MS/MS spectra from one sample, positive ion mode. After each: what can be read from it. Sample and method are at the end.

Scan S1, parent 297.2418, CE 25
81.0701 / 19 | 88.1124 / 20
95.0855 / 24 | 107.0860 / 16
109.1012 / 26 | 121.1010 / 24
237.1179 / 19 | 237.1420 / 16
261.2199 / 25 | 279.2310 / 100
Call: Peaks explained: 121.1010 C9H13+, 109.1012 C8H13+, 107.0860 C8H11+, 95.0855 C7H11+, 81.0701 C6H9+. Ion formula C18H33O3+; adduct and structure open. Retention 56 s.

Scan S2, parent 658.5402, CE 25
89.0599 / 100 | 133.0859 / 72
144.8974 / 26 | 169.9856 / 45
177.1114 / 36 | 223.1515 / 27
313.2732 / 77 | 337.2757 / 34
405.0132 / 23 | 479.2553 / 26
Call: Fragments: 337.2757 C21H37O3+, 313.2732 C19H37O3+. Tentative composition C41H72NO5+. Retention 57 s.

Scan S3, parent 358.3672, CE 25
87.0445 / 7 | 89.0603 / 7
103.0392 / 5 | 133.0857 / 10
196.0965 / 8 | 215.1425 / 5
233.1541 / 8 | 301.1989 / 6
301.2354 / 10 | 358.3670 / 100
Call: Tentative composition C22H48NO2+. This scan alone may not settle the call. Retention 57 s.

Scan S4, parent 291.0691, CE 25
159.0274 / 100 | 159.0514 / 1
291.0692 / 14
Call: Mass differences fit C5H8O4 to 159.0274. Tentative composition C10H12N4NaO5+. Retention 57 s.
Chance of each structure for C10H12N4O5 [M+Na]+: 0.14 Inosine, O=c1nc[nH]c2c1ncn2C1OC(CO)C(O)C1O; 0.86 not listed

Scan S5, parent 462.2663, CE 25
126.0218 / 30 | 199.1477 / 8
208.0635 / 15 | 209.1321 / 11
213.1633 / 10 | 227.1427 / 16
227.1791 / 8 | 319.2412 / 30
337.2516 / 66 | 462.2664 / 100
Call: Peaks explained: 319.2412 C24H31+, 227.1427 C16H19O+, 213.1633 C16H21+, 209.1321 C16H17+, 208.0635 C7H14NO4S+, 126.0218 C2H8NO3S+. Tentative composition C26H40NO4S+. Retention 58 s.

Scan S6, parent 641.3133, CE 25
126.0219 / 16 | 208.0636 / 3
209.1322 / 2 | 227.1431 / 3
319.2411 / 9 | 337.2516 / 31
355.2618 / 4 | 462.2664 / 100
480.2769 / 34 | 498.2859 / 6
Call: Fragment formulas: 480.2769 C26H42NO5S+, 462.2664 C26H40NO4S+, 337.2516 C16H37N2O3S+, 126.0219 C2H8NO3S+. Tentative composition C28H53N2O10S2+. Retention 59 s.
Chance of each structure for C28H49NO10S2 [M+NH4]+: 0.15 CC(CCC(=O)NCCS(=O)(=O)O)C1CCC2C3C(O)CC4CC(OS(=O)(=O)CCO)CCC4(C)C3CC(O)C12C (in silico); 0.85 not listed

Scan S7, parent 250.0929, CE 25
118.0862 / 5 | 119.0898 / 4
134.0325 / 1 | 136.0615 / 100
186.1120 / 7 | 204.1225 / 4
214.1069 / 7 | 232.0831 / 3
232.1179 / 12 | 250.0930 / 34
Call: Likely formula C10H11N5O3 ([M+H]+, ion C10H12N5O3+). Retention 59 s.
Chance of each structure: 0.17 Adenosine, Nc1ncnc2c1ncn2C1OC(CO)C(O)C1O as [M+H-H2O]+; 0.08 Nc1ncnc2c1ncn2C1OC(CO)=CC1O as [M+H]+; 0.75 not listed

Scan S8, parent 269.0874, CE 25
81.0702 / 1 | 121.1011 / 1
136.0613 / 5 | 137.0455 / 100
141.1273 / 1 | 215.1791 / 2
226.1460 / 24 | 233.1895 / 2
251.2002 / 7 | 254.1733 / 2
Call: Mass differences fit C5H8O4 to 137.0455. Tentatively Inosine, O=c1nc[nH]c2c1ncn2C1OC(CO)C(O)C1O (C10H12N4O5, [M+H]+). Retention 59 s.
Chance of each structure for C10H12N4O5 [M+H]+: 0.50 Inosine, O=c1nc[nH]c2c1ncn2C1OC(CO)C(O)C1O; 0.19 Allopurinol riboside, OCC1OC(n2ncc3c(O)ncnc32)C(O)C1O; 0.31 not listed

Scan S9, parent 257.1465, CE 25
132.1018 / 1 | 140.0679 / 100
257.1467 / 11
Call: Tentative composition C10H22N2NaO4+. Retention 60 s.

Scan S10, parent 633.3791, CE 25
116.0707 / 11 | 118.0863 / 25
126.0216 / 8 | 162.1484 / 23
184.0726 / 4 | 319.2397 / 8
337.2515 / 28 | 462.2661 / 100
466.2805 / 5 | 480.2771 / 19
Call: Fragments with one fitting formula: 118.0863 C5H12NO2+, 116.0707 C5H10NO2+. Formula: undetermined. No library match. Retention 61 s.

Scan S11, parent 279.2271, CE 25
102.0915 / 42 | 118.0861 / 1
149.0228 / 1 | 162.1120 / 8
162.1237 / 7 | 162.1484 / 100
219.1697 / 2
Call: Tentative formulas, best first: C13H31N2O4+ (74% of fragment height). Under C13H31N2O4+: fragments: 162.1484 C8H20NO2+, 162.1120 C7H16NO3+, 102.0915 C5H12NO+. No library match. Retention 62 s.

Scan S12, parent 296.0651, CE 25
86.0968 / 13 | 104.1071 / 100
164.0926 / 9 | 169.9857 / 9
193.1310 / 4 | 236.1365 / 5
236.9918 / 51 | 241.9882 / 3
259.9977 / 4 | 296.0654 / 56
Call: Mass differences fit C3H9N to 236.9918. Assigned ions: 104.1071 C5H14NO+, 86.0968 C5H12N+. Likely Glycero-3-phosphocholine, C[N+](C)(C)CCOP(=O)([O-])OCC(O)CO (C8H20NO6P, [M+K]+). Retention 62 s.
Chance of each structure for C8H20NO6P [M+K]+: 0.77 Glycero-3-phosphocholine, C[N+](C)(C)CCOP(=O)([O-])OCC(O)CO; 0.23 not listed

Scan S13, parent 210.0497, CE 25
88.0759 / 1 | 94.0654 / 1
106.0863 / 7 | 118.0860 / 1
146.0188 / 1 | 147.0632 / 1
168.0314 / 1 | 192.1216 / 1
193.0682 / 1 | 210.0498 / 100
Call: Formula: undetermined. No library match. Retention 63 s.

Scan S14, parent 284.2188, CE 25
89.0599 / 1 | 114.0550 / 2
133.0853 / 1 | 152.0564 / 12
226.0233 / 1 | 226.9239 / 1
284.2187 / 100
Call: Ion formula C14H31NNaO3+; adduct and structure open. This ion alone may not settle the call. Retention 63 s.

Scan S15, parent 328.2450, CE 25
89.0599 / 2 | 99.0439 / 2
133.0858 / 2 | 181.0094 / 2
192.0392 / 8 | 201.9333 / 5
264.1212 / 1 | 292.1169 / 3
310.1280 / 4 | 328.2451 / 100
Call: Tentative composition C16H35NNaO4+. This ion alone may not settle the call. Retention 63 s.

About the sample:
Instrument: Thermo Q Exactive Plus Orbitrap
Study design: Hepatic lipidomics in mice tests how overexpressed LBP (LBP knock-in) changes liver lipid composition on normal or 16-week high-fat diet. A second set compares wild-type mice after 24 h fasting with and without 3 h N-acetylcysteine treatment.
Run type: pooled QC
Method: positive mode, reversed phase C18
This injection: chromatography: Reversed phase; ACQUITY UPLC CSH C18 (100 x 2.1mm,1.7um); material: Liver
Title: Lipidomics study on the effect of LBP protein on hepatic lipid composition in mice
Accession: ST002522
